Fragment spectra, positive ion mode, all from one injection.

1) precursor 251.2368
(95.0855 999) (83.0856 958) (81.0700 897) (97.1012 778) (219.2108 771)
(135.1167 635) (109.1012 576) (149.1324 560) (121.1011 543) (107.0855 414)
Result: Probably FA 16:1 methyl ester, C17H32O2, as [M+H-H2O]+. Confidence 0.71. Elutes at 6 s.
Peak formulas, by exact mass: m/z 219.2108 C16H27+ loss of CH4O; m/z 109.1012 C8H13+; m/z 107.0855 C8H11+; m/z 97.1012 C7H13+; m/z 95.0855 C7H11+; m/z 83.0856 C6H11+; m/z 81.0700 C6H9+

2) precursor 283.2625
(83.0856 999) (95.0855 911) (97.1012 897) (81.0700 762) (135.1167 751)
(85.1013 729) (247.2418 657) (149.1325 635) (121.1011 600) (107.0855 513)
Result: C18H35O2+; most likely C18H34O2 as [M+H]+. No structure assigned. Confidence 0.87. Elutes at 8 s.
Peak formulas, by exact mass: m/z 247.2418 C18H31+ loss of 2 H2O; m/z 107.0855 C8H11+; m/z 97.1012 C7H13+; m/z 95.0855 C7H11+; m/z 85.1013 C6H13+; m/z 83.0856 C6H11+; m/z 81.0700 C6H9+

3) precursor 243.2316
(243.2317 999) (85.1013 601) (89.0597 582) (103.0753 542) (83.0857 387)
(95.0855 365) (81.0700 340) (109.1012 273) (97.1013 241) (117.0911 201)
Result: A weak lead: FA 15:0, C15H30O2, [M+H]+. Confidence 0.65. Elutes at 9 s.
Peak formulas, by exact mass: m/z 243.2317 precursor; m/z 117.0911 C6H13O2+; m/z 109.1012 C8H13+; m/z 103.0753 C5H11O2+; m/z 97.1013 C7H13+; m/z 95.0855 C7H11+; m/z 85.1013 C6H13+; m/z 83.0857 C6H11+; m/z 81.0700 C6H9+

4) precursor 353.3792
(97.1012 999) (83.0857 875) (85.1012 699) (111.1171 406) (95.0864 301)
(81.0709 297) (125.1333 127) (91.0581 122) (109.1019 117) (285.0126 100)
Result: C24H49O+; most likely C24H48O as [M+H]+. No structure assigned. Class: Fatty Acyls. Confidence 0.81. Elutes at 10 s.
Peak formulas, by exact mass: m/z 125.1333 C9H17+; m/z 111.1171 C8H15+; m/z 109.1019 C8H13+; m/z 97.1012 C7H13+; m/z 95.0864 C7H11+; m/z 85.1012 C6H13+; m/z 83.0857 C6H11+

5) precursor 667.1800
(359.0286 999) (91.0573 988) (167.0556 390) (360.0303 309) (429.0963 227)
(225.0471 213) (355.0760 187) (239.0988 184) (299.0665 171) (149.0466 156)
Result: Likely siloxane background ion. Confidence 0.95. Elutes at 10 s.

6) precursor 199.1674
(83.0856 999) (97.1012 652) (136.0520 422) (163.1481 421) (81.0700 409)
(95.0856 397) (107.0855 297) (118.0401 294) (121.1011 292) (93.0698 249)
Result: Fragments with one fitting formula: 97.1012 C7H13+, 95.0856 C7H11+, 83.0856 C6H11+, 81.0700 C6H9+. Elutes at 13 s.

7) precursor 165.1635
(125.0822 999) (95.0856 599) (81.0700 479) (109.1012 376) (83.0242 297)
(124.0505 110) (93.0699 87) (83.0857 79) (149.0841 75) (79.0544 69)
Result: The ion is C12H21+. Confidence 0.99. Elutes at 16 s.
Peak formulas, by exact mass: m/z 109.1012 C8H13+ loss of C4H8; m/z 95.0856 C7H11+ loss of C5H10; m/z 93.0699 C7H9+ loss of C5H12; m/z 83.0857 C6H11+ loss of C6H10; m/z 81.0700 C6H9+ loss of C6H12; m/z 79.0544 C6H7+ loss of C6H14

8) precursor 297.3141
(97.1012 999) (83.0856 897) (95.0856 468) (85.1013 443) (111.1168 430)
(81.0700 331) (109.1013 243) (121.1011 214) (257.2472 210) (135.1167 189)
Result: Best ion formula, uncertain: C20H41O+. Confidence 0.78. Elutes at 18 s.
Peak formulas, by exact mass: m/z 111.1168 C8H15+; m/z 109.1013 C8H13+; m/z 97.1012 C7H13+; m/z 95.0856 C7H11+; m/z 85.1013 C6H13+; m/z 83.0856 C6H11+; m/z 81.0700 C6H9+

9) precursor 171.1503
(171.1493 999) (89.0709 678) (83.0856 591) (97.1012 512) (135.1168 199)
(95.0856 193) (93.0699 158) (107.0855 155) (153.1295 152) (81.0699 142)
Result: C9H19N2O+; most likely C9H18N2O as [M+H]+. No structure assigned. Confidence 0.89. Elutes at 19 s.
Peak formulas, by exact mass: m/z 171.1493 precursor; m/z 107.0855 C8H11+ loss of CH8N2O; m/z 97.1012 C7H13+ loss of C2H6N2O; m/z 95.0856 C7H11+ loss of C2H8N2O; m/z 93.0699 C7H9+ loss of C2H10N2O; m/z 89.0709 C3H9N2O+ loss of C6H10; m/z 83.0856 C6H11+ loss of C3H8N2O; m/z 81.0699 C6H9+ loss of C3H10N2O

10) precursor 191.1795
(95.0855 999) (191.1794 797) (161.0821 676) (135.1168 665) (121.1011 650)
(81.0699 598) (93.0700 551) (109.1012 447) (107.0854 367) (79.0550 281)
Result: Fragments with one fitting formula: 109.1012 C8H13+, 107.0854 C8H11+, 95.0855 C7H11+, 93.0700 C7H9+, 81.0699 C6H9+, 79.0550 C6H7+. Elutes at 21 s.

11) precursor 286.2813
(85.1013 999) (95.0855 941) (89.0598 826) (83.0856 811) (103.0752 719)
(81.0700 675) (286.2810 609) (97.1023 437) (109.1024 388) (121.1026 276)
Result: Fragments with one fitting formula: 85.1013 C6H13+, 83.0856 C6H11+, 81.0700 C6H9+. Elutes at 22 s.

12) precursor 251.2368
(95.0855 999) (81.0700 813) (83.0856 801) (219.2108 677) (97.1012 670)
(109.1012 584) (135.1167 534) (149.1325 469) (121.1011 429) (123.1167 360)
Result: Probably FA 16:1 methyl ester, C17H32O2, as [M+H-H2O]+. Confidence 0.71. Elutes at 27 s.
Peak formulas, by exact mass: m/z 219.2108 C16H27+ loss of CH4O; m/z 109.1012 C8H13+; m/z 97.1012 C7H13+; m/z 95.0855 C7H11+; m/z 83.0856 C6H11+; m/z 81.0700 C6H9+

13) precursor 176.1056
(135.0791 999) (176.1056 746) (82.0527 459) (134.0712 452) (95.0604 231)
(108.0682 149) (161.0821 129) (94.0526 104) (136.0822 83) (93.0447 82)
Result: Best ion formula, uncertain: C9H15NNaO+. Another ion of the same compound would help confirm this. Elutes at 27 s.

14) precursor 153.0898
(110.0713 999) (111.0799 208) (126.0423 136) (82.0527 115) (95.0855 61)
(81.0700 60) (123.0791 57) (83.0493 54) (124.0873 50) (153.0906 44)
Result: Best ion formula, uncertain: C9H13O2+. Elutes at 28 s.

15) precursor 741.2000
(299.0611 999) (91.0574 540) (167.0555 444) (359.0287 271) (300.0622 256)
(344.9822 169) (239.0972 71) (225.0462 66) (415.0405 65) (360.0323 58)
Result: Likely siloxane background ion. Confidence 0.95. Elutes at 30 s.

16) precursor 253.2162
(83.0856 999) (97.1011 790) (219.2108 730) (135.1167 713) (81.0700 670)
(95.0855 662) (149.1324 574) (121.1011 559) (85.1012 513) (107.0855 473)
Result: Best ion formula, uncertain: C16H29O2+. Confidence 0.74. Elutes at 31 s.
Peak formulas, by exact mass: m/z 107.0855 C8H11+; m/z 97.1011 C7H13+; m/z 95.0855 C7H11+; m/z 85.1012 C6H13+; m/z 83.0856 C6H11+; m/z 81.0700 C6H9+

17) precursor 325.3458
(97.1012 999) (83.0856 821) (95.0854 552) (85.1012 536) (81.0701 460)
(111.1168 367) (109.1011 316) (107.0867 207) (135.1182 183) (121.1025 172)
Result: A weak lead: FOH 22:1, C22H44O, [M+H]+. Confidence 0.52. Elutes at 32 s.
Peak formulas, by exact mass: m/z 111.1168 C8H15+; m/z 109.1011 C8H13+; m/z 97.1012 C7H13+; m/z 95.0854 C7H11+; m/z 85.1012 C6H13+; m/z 83.0856 C6H11+; m/z 81.0701 C6H9+

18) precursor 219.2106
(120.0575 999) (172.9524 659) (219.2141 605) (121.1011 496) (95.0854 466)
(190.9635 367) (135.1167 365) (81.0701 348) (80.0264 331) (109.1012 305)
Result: Fragments with one fitting formula: 109.1012 C8H13+, 95.0854 C7H11+, 81.0701 C6H9+. Elutes at 34 s.

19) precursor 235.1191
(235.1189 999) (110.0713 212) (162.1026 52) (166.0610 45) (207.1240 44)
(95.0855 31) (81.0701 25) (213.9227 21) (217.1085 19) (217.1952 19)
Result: [M+H]+ of C11H14N4O2; probably Cyclo(his-pro), O=C1C(Cc2cnc[nH]2)N=C(O)C2CCCN12 or a near isomer. Confidence 0.76. Elutes at 34 s.
Structure candidates for C11H14N4O2 [M+H]+, most likely first: Cyclo(his-pro), O=C1C(Cc2cnc[nH]2)N=C(O)C2CCCN12 44%; not listed 56%
Peak formulas, by exact mass: m/z 235.1189 precursor; m/z 217.1085 C11H13N4O+ loss of H2O; m/z 207.1240 C10H15N4O+ loss of CO; m/z 166.0610 C7H8N3O2+ loss of C4H7N; m/z 162.1026 C9H12N3+ loss of C2H3NO2; m/z 110.0713 C5H8N3+; m/z 95.0855 C7H11+; m/z 81.0701 C6H9+

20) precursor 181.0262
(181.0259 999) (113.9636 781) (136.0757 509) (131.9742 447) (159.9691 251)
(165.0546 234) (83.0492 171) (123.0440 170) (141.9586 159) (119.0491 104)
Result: Best ion formula, uncertain: C5H10O5P+. This spectrum alone may not be enough to confirm it. Much of the strong signal is not assigned to this ion. Elutes at 35 s.

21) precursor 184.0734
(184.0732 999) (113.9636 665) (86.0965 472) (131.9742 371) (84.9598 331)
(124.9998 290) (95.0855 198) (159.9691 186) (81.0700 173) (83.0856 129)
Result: The ion is C5H15NO4P+. Much of the strong signal is not assigned to this ion. Elutes at 35 s.

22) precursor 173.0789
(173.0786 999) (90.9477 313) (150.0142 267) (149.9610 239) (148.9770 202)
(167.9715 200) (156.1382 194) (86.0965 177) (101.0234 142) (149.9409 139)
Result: Fragments with one fitting formula: 101.0234 C4H5O3+. Elutes at 36 s.

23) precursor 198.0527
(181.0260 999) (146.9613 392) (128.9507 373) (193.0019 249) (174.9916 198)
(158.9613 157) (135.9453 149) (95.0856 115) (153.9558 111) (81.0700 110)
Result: Best ion formula, uncertain: C5H13NO5P+. This spectrum alone may not be enough to confirm it. Much of the strong signal is not assigned to this ion. Elutes at 36 s.

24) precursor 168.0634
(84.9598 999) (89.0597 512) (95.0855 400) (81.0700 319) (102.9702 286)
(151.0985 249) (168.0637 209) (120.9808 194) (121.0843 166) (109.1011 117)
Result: Fragments with one fitting formula: 89.0597 C4H9O2+. Commonly read as 89.0597 (polyethylene glycol unit), though other structures fit. Elutes at 36 s.

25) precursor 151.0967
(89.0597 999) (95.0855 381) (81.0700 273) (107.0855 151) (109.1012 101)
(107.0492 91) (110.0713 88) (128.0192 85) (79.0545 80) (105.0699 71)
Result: [M+H]+ of C6H14O4, probably Triethylene glycol, OCCOCCOCCO. Class: Organooxygen compounds. Confidence 0.74. Elutes at 38 s.
Structure candidates for C6H14O4 [M+H]+, most likely first: Triethylene glycol, OCCOCCOCCO 74%; not listed 26%
Peak formulas, by exact mass: m/z 89.0597 C4H9O2+ loss of C2H6O2; m/z 79.0545 C6H7+ loss of H8O4

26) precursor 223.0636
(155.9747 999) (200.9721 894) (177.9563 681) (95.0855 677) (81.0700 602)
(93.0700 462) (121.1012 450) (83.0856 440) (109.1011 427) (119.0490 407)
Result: Likely inorganic or metal-containing ion. A better scan would help confirm this. Confidence 0.78. Elutes at 39 s.

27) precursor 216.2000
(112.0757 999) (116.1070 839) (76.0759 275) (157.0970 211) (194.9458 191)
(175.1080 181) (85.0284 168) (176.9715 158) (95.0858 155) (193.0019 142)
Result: Unassigned. Elutes at 40 s.

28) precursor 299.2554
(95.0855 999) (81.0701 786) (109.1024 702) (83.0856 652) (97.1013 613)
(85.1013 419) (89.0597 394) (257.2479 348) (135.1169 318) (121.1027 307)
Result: Fragments with one fitting formula: 97.1013 C7H13+, 95.0855 C7H11+, 89.0597 C4H9O2+, 85.1013 C6H13+, 83.0856 C6H11+, 81.0701 C6H9+. Commonly read as 89.0597 (polyethylene glycol unit), though other structures fit. Elutes at 40 s.

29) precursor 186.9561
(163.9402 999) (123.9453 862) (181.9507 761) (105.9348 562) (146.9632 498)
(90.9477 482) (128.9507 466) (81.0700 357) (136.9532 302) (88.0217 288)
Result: Likely inorganic or metal-containing ion. Confidence 0.80. Elutes at 50 s.

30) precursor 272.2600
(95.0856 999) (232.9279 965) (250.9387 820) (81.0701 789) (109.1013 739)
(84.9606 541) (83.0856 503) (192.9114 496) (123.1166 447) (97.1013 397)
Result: Fragments with one fitting formula: 97.1013 C7H13+, 83.0856 C6H11+. Elutes at 52 s.

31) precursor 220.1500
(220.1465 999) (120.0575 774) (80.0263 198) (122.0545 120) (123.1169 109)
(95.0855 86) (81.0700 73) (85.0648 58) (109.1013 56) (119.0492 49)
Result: No confident match or formula. Elutes at 52 s.

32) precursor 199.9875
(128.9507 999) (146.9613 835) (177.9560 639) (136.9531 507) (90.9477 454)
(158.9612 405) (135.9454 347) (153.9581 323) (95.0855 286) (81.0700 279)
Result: Likely inorganic or metal-containing ion. Confidence 0.80. Elutes at 54 s.

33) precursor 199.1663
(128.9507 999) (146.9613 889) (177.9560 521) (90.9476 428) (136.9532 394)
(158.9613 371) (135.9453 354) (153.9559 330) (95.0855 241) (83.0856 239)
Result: Not annotated. Elutes at 54 s.

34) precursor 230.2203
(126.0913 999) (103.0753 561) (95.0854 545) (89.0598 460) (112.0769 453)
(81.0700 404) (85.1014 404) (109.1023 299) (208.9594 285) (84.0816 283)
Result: No annotation. Elutes at 55 s.

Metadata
The study covers: Homo sapiens, Propionibacterium acnes
Instrument: Q Exactive
Preparation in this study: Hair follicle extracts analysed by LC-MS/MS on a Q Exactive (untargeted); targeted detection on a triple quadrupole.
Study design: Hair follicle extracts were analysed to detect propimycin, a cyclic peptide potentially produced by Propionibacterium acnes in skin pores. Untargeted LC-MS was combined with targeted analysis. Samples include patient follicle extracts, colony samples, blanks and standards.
Material: hair follicle extract
Study: hair follicles propimycin detection
